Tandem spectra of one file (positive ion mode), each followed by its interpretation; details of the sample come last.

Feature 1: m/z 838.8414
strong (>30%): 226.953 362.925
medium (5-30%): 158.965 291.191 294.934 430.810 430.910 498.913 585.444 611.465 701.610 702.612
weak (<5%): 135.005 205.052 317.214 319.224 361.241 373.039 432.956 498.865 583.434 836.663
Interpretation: Reads as salt cluster ion (C12H8O20F6Na11+). Eluted at 10.2 min.

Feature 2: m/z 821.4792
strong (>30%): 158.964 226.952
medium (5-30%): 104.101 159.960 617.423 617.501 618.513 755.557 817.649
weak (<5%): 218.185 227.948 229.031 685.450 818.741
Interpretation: Tentative composition C36H78NaO14P2+. The selected precursor is its M+2 isotope peak. Eluted at 10.3 min.

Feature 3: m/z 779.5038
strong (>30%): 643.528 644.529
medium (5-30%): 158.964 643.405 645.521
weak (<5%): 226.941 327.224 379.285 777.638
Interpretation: Tentative composition C42H77KO8P+. This ion alone may not settle the call. Eluted at 10.3 min.

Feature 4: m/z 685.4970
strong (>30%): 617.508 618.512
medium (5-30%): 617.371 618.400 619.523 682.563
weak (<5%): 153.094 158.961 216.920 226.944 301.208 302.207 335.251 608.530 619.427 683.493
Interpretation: Reads as inorganic or metal-containing ion. This scan alone may not settle the call. Eluted at 10.3 min.

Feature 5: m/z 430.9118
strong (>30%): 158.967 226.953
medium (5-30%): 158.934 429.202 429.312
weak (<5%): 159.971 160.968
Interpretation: Reads as salt cluster ion (C6O6F9Na4+). Eluted at 10.4 min.

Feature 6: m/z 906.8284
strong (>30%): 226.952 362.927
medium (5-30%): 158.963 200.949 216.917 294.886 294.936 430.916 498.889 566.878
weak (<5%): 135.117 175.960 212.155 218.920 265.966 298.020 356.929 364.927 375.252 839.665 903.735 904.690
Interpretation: Reads as salt cluster ion (C13H13O26Na14+). This scan alone may not settle the call. Eluted at 10.5 min.

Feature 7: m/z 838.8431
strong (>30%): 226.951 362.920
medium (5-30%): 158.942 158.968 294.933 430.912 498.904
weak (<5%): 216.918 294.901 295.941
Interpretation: Reads as salt cluster ion (C12H12O24Na13+). This scan alone may not settle the call. Eluted at 10.6 min.

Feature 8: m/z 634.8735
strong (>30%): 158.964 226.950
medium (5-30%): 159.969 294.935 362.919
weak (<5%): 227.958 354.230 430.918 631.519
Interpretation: Reads as inorganic or metal-containing ion. Eluted at 10.6 min.

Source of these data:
Source given for the study: animalia
MS platform: maXis
Preparation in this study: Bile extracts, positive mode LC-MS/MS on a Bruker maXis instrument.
Material: bile
Method: positive mode LC-MS/MS, maXis
Data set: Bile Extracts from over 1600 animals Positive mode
